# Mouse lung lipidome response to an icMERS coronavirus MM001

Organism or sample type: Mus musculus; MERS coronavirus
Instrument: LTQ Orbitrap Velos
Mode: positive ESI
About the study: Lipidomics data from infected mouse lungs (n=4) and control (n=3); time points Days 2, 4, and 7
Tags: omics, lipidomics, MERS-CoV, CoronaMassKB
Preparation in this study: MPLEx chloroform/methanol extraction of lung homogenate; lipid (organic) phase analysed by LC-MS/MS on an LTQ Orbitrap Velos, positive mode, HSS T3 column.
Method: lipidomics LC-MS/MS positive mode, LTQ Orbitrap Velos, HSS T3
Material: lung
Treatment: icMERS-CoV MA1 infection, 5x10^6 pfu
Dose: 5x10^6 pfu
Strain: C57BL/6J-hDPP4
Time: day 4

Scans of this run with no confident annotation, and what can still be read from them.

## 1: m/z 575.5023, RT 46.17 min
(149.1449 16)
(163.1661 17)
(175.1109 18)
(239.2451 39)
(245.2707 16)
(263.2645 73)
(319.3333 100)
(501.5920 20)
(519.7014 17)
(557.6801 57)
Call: Ion formula probably C37H67O4+.

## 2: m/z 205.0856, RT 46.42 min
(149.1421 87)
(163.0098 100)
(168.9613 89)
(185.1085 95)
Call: Ion formula probably C12H13O3+.

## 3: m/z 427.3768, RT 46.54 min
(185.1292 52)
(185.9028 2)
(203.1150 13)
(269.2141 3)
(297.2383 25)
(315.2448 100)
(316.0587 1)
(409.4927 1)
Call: Ion formula C26H51O4+; adduct and structure open. A better scan would help confirm this. Much of the strong signal is not assigned to this ion.

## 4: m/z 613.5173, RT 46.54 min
(91.0542 19) "C7H7+"
(95.0855 44) "C7H11+"
(97.1012 15) "C7H13+"
(105.0698 17) "C8H9+"
(109.1011 26) "C8H13+"
(119.0854 27) "C9H11+"
(133.1011 17) "C10H13+"
(203.1788 21) "C15H23+"
(327.2889 100) "C20H39O3+"
(613.5173 38) "C40H69O4+ (precursor)"
Call: Ion formula probably C40H69O4+.

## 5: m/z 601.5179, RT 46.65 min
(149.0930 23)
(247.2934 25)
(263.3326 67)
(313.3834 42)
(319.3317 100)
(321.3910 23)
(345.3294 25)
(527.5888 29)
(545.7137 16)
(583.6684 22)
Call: Ion formula probably C39H69O4+.

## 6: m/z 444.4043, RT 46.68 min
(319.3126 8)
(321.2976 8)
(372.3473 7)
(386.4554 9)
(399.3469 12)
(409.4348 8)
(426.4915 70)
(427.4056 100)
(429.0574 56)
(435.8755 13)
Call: Ion formula probably C26H54NO4+.

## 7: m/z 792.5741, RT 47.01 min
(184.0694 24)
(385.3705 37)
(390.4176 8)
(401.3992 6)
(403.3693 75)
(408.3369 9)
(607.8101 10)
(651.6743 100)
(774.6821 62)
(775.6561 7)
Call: Ion formula probably C42H83NO10P+.

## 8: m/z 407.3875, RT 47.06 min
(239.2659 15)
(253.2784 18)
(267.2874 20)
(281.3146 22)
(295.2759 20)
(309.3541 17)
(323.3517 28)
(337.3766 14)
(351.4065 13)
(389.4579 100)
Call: Ion formula C27H51O2+; adduct and structure open. A better scan would help confirm this. Much of the strong signal is not assigned to this ion.

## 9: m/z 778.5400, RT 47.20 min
(184.0435 100)
(184.9872 3)
(361.3274 20)
(418.3059 45) "C22H45NO4P+"
(418.9111 3)
(492.3907 2)
(583.6265 4)
(637.6425 7)
(719.6052 3)
(760.6747 35)
Call: Tentatively the lipid PC 36:6 (C44H76NO8P, [M+H]+). A better scan would help confirm this.

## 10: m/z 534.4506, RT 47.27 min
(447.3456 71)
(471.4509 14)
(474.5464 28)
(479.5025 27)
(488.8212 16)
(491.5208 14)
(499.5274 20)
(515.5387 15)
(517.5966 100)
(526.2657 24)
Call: Ion formula probably C33H60NO4+.

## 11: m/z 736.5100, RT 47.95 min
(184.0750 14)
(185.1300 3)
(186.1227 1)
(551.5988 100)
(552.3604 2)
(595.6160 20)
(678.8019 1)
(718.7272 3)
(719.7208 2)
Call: Ion formula probably C38H75NO10P+. A better scan would help confirm this. Much of the strong signal is not assigned to this ion.

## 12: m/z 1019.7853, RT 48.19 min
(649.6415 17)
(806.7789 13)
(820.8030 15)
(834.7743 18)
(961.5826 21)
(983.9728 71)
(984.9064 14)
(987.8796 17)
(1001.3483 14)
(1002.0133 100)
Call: Ion formula probably C59H107N2O11+. This ion alone may not settle the call.

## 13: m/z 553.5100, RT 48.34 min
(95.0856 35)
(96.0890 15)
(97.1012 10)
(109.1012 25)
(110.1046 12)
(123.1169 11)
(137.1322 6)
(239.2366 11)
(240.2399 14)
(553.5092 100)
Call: By mass alone: 137.1322 C10H17+, 123.1169 C9H15+, 109.1012 C8H13+, 97.1012 C7H13+, 95.0856 C7H11+.

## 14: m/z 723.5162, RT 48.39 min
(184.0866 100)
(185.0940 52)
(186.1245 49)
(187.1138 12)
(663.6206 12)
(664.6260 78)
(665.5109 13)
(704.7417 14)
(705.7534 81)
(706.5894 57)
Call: Ion formula probably C38H76O10P+.

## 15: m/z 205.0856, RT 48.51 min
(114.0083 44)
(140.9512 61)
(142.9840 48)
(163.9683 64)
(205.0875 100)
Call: Ion formula probably C12H13O3+.
